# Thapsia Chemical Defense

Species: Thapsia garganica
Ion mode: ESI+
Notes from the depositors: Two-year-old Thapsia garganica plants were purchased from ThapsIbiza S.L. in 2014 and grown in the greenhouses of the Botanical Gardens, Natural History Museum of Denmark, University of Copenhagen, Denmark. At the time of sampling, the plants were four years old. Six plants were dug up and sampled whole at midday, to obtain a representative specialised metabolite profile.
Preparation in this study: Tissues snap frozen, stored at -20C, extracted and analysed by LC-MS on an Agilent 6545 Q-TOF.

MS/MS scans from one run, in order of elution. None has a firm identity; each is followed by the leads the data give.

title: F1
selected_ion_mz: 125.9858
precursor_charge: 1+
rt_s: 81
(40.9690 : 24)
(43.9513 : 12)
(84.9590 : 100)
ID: Reads as inorganic or metal-containing ion. A better scan would help confirm this. Confidence 0.76.

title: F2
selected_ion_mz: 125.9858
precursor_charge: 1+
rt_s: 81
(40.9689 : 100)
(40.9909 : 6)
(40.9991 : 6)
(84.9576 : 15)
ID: Reads as inorganic or metal-containing ion. A better scan would help confirm this. Confidence 0.75.

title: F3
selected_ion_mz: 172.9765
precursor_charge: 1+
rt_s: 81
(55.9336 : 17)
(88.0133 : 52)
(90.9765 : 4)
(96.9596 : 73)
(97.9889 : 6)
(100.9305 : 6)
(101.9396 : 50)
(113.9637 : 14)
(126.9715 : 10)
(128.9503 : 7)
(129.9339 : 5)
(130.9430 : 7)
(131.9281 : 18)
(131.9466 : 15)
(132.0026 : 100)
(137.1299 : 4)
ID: Reads as inorganic or metal-containing ion. Confidence 0.80.

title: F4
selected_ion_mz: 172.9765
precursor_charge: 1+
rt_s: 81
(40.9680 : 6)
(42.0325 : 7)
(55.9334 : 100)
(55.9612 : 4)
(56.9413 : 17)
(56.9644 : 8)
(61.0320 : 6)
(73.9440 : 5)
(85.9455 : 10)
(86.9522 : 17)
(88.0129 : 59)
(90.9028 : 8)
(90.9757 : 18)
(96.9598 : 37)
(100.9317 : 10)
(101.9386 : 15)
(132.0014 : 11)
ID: Reads as inorganic or metal-containing ion. Confidence 0.80.

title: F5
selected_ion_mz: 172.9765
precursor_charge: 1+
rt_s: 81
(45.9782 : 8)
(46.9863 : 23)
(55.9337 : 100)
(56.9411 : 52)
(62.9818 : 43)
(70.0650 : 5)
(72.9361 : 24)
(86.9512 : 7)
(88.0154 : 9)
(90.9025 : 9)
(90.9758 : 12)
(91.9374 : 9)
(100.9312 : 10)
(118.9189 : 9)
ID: Reads as inorganic or metal-containing ion. Confidence 0.80.

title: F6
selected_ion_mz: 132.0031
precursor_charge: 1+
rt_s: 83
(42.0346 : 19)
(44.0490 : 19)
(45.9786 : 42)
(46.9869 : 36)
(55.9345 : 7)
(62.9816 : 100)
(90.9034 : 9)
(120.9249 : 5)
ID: Reads as inorganic or metal-containing ion. Confidence 0.80.

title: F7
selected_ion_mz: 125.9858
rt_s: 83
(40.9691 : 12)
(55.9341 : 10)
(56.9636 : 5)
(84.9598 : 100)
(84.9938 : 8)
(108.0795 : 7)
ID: Reads as inorganic or metal-containing ion. Confidence 0.80.

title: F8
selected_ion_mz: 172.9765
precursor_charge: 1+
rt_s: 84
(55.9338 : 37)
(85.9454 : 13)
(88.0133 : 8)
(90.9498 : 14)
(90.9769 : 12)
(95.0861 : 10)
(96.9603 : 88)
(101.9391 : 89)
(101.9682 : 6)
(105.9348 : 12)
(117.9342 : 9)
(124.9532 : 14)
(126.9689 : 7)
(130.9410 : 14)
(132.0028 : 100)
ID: Reads as inorganic or metal-containing ion. Confidence 0.80.

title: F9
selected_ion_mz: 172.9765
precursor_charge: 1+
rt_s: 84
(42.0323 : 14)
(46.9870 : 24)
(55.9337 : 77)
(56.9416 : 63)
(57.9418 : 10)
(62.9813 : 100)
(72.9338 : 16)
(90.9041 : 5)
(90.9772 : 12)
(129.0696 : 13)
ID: Reads as inorganic or metal-containing ion. Confidence 0.80.

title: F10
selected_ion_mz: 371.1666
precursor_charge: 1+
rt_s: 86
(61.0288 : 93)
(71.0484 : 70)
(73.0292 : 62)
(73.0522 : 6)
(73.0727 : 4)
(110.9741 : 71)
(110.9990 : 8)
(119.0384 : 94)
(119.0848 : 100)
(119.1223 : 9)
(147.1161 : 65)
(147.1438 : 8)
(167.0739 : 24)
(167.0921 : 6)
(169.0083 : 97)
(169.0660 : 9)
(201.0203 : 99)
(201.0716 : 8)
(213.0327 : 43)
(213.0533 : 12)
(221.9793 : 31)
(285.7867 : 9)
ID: Best ion formula, uncertain: C16H28NaO8+. A better scan would help confirm this. Much of the strong signal is not assigned to this ion.

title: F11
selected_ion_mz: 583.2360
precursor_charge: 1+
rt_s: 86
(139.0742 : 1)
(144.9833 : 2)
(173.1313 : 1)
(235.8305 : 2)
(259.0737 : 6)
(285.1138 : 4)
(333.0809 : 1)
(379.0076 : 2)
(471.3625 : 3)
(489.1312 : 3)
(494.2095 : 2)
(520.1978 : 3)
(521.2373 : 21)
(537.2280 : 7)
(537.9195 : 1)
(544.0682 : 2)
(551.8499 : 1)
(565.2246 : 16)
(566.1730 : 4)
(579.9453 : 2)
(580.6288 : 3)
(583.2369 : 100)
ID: Precursor loses H2O to 565.2246, CH2O2 to 537.2280. Fragment formulas: 565.2246 C26H38NaO12+, 537.2280 C25H38NaO11+, 521.2373 C25H38NaO10+. Best ion formula, uncertain: C26H40NaO13+. Confidence 0.57.

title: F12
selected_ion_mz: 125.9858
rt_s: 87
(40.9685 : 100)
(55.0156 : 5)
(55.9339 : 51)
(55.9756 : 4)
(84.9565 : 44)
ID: Reads as inorganic or metal-containing ion. Confidence 0.80.

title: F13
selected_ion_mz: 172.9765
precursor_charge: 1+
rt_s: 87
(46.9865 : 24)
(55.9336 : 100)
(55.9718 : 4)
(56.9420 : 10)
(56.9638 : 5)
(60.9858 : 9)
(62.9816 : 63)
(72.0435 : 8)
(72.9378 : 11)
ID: Reads as inorganic or metal-containing ion. Confidence 0.80.

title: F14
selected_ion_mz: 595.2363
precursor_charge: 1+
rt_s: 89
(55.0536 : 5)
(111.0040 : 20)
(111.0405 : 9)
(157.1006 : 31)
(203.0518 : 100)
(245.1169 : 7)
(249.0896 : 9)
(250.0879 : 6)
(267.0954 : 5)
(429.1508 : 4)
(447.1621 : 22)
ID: Fragments: 447.1621 C21H28NaO9+, 203.0518 C6H12NaO6+, 157.1006 C12H13+, 111.0040 C3H4NaO3+. C27H40NaO13+; most likely C27H40O13 as [M+Na]+. No structure assigned. Class: Prenol lipids. Confidence 0.84.

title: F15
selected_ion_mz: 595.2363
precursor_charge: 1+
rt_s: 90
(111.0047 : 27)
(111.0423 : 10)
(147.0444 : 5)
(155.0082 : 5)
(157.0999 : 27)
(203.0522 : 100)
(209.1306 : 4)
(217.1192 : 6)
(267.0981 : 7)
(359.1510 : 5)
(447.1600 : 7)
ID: Main product ions: 203.0522 C6H12NaO6+, 111.0047 C3H4NaO3+. C27H40NaO13+; most likely C27H40O13 as [M+Na]+. No structure assigned. Confidence 0.83.

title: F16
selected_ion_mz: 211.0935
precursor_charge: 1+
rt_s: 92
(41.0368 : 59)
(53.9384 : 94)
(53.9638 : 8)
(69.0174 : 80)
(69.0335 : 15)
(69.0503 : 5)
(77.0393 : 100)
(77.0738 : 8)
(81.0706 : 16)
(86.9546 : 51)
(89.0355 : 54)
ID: Best ion formula, uncertain: C9H16NaO4+. A better scan would help confirm this.
